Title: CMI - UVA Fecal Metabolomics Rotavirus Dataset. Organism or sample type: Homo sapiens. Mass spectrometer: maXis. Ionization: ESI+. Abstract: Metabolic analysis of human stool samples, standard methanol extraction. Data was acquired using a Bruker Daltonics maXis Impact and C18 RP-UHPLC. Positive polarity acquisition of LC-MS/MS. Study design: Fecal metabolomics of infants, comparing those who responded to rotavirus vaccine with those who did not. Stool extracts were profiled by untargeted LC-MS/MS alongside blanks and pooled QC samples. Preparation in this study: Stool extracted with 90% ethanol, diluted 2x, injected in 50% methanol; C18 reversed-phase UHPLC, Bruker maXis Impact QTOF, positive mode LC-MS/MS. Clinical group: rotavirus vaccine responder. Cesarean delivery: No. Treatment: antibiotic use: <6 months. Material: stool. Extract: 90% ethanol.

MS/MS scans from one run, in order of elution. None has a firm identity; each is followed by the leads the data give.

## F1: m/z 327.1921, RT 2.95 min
97.064 83 C6H9O+
99.044 111 C5H7O2+
107.086 126 C8H11+
109.065 103 C7H9O+
110.059 139 C6H8NO+
111.069 117
123.080 103 C8H11O+
125.097 85
126.092 153 C7H12NO+
135.078 87
140.074 92
165.072 87
168.103 999 C9H14NO2+
169.036 126
170.078 120
180.140 124
184.134 264 C10H18NO2+
200.128 82 C10H18NO3+
211.069 79
225.095 77
237.091 106
241.085 103
267.177 95
275.106 91
293.120 133
311.128 142
325.210 92
327.193 159 C16H27N2O5+ precursor
Annotation: Tentative composition C16H27N2O5+. This ion alone may not settle the call. Estimated probability 0.73.

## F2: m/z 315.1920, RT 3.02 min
98.096 92 C6H12N+
99.043 62 C5H7O2+
105.033 167 C7H5O+
110.061 150 C6H8NO+
111.068 464
112.074 105
114.092 55 C6H12NO+
124.076 67 C7H10NO+
128.074 100
130.087 76 C6H12NO2+
138.091 189 C8H12NO+
142.122 86 C8H16NO+
149.060 756 C9H9O2+
150.064 67
156.103 999 C8H14NO2+
157.107 63
166.086 153 C9H12NO2+
168.103 116
180.141 64
198.151 786
199.153 59
208.132 117
211.079 53
226.145 113 C12H20NO3+
251.175 62 C14H23N2O2+
279.140 54
297.181 270 C15H25N2O4+
298.189 49
Annotation: Tentative composition C15H27N2O5+. Estimated probability 0.65.

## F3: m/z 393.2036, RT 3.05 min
107.048 61
109.075 41 C6H9N2+
110.061 78 C6H8NO+
111.068 232
120.056 41
121.065 140 C8H9O+
130.064 46
130.087 126 C6H12NO2+
133.049 63
134.057 40
146.059 51
148.075 359 C9H10NO+
152.073 83
172.076 44 C11H10NO+
173.082 58
181.047 54
191.096 169
192.101 41
230.119 133 C14H16NO2+
236.129 51 C13H18NO3+
248.130 999 C14H18NO3+
249.133 184
258.112 168 C15H16NO3+
264.126 83
269.157 61
375.191 142 C20H27N2O5+
391.180 48
391.220 162
Annotation: Tentative composition C20H29N2O6+. Estimated probability 0.64.

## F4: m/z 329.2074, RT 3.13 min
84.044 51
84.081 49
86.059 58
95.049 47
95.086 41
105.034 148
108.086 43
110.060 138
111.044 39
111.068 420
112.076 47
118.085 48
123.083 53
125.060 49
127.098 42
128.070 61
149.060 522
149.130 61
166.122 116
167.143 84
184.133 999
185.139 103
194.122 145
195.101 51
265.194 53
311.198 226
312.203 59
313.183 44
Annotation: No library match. Formula: undetermined. Small ions: 110.060 C6H8NO+, 84.044 C4H6NO+.

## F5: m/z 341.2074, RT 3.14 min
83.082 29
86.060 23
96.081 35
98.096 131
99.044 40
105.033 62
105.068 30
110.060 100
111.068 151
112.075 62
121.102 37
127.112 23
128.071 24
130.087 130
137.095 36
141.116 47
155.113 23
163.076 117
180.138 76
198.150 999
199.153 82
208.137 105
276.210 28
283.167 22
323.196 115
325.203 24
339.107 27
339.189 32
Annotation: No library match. Candidate ion formulas, none certain: C17H29N2O5+ (score 0.78, explains 77%). Top candidate: [M+H]+ of C17H28N2O5. If C17H29N2O5+: assigned ions: 323.196 C17H27N2O4+, 198.150 C11H20NO2+, 180.138 C11H18NO+, 163.076 C10H11O2+, 130.087 C6H12NO2+, 112.075 C6H10NO+, 110.060 C6H8NO+, 99.044 C5H7O2+, 98.096 C6H12N+. Mass differences fit H2O to 323.196.

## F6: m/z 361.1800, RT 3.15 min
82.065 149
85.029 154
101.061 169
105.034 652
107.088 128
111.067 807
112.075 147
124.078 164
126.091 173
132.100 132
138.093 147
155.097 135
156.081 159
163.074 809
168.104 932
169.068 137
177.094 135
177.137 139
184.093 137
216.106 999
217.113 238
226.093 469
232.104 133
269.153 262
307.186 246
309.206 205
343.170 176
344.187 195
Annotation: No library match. Formula: undetermined. Mass differences fit H2O to 343.170. Small ions: 156.081 C11H10N+, 101.061 C5H9O2+, 85.029 C4H5O2+, 82.065 C5H8N+.

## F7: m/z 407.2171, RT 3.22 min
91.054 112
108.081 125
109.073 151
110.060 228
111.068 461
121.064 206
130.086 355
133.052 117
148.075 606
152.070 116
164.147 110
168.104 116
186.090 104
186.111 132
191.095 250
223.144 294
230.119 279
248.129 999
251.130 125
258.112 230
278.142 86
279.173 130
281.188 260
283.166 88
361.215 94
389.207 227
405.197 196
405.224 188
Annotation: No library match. Formula: undetermined. Mass differences fit H2O to 389.207. Small ions: 108.081 C7H10N+, 91.054 C7H7+.

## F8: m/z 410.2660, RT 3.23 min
93.070 49 C7H9+
109.079 49
121.104 83
126.093 61
145.051 51
149.103 45
164.145 56
166.116 62
168.105 63
180.135 62 C6H18N3O3+
184.095 45
186.114 183 C9H16NO3+
195.147 51
197.131 46
209.161 49
221.130 81
223.145 175 C12H19N2O2+
235.146 75
237.158 48
241.154 55
249.132 99
267.169 77
279.172 134 C18H21N3+•
281.187 465 C15H25N2O3+
364.266 49
366.278 47
408.223 133
410.266 999 C21H36N3O5+ precursor
Annotation: Tentative composition C21H36N3O5+. Estimated probability 0.58.
Candidates for C21H35N3O5 [M+H]+, with the chance of each: CC1CC(C)(C)CC2(C1)NC(=O)N(CC(=O)OCC(=O)N(C(C)C)C(C)C)C2=O (0.21); CCC(CC)NC(=O)C(C)OC(=O)CN1C(=O)NC2(CC(C)CC(C)(C)C2)C1=O (0.12); other (0.67)

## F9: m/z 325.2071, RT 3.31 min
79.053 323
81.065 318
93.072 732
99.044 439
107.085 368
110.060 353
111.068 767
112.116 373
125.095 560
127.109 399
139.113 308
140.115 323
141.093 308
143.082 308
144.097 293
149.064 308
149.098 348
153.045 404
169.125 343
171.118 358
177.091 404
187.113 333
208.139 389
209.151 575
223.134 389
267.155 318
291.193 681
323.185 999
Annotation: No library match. Formula: undetermined. Small ions: 107.085 C8H11+, 99.044 C5H7O2+.

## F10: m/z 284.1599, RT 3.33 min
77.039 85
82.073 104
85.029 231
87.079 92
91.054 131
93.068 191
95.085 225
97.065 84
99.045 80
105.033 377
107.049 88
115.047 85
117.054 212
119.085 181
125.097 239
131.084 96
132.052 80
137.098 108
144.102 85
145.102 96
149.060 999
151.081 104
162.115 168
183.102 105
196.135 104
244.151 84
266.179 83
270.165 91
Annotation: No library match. Formula: undetermined. Small ions: 125.097 C8H13O+, 117.054 C5H9O3+, 97.065 C6H9O+, 95.085 C7H11+, 91.054 C7H7+, 85.029 C4H5O2+, 77.039 C6H5+.

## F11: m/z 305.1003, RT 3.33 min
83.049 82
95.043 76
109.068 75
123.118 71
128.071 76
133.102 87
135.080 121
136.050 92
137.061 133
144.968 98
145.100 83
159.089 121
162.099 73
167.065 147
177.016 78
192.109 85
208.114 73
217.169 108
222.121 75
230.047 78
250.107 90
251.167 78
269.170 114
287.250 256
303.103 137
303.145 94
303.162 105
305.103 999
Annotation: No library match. Formula: undetermined. Small ions: 133.102 C10H13+, 128.071 C6H10NO2+.

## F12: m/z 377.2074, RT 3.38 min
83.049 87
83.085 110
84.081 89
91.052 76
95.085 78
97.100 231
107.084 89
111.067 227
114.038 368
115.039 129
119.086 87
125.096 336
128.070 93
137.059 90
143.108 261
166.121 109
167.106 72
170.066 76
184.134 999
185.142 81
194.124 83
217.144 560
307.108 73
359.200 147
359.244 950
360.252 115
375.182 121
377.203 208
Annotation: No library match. Formula: undetermined. Small ions: 143.108 C8H15O2+, 119.086 C9H11+, 84.081 C5H10N+, 83.085 C6H11+.

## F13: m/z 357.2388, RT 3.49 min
84.044 21
86.059 71 C4H8NO+
95.085 40 C7H11+
98.096 52
110.061 74 C6H8NO+
111.067 380
112.074 27
126.128 26
128.073 38
130.087 109 C6H12NO2+
138.090 33
141.114 36
142.087 30
142.123 23
145.100 29
147.117 24
163.076 75 C10H11O2+
166.123 25
180.139 90 C11H18NO+
198.150 999 C11H20NO2+
199.152 101
208.134 109 C12H18NO2+
209.134 29
268.190 29
339.230 152 C18H31N2O4+
340.230 27
355.260 60
357.240 56 C18H33N2O5+ precursor
Annotation: C18H33N2O5+; most likely C18H32N2O5 as [M+H]+. No structure assigned. Class: Carboxylic acids and derivatives. Estimated probability 0.88.

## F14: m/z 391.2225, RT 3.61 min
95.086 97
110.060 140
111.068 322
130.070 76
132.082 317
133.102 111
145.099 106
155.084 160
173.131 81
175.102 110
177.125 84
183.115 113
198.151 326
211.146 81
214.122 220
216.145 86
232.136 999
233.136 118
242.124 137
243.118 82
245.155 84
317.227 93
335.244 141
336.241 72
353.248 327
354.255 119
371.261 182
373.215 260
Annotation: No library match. Formula: undetermined. Small ions: 133.102 C10H13+, 132.082 C9H10N+, 95.086 C7H11+.

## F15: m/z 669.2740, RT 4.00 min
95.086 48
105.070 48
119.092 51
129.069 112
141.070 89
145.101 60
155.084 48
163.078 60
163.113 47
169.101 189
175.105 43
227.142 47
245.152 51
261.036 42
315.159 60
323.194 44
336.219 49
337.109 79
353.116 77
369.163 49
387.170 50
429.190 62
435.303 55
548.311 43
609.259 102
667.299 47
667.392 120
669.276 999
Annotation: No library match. Formula: undetermined. Small ions: 169.101 C13H13+, 145.101 C11H13+, 141.070 C11H9+, 105.070 C8H9+, 95.086 C7H11+.
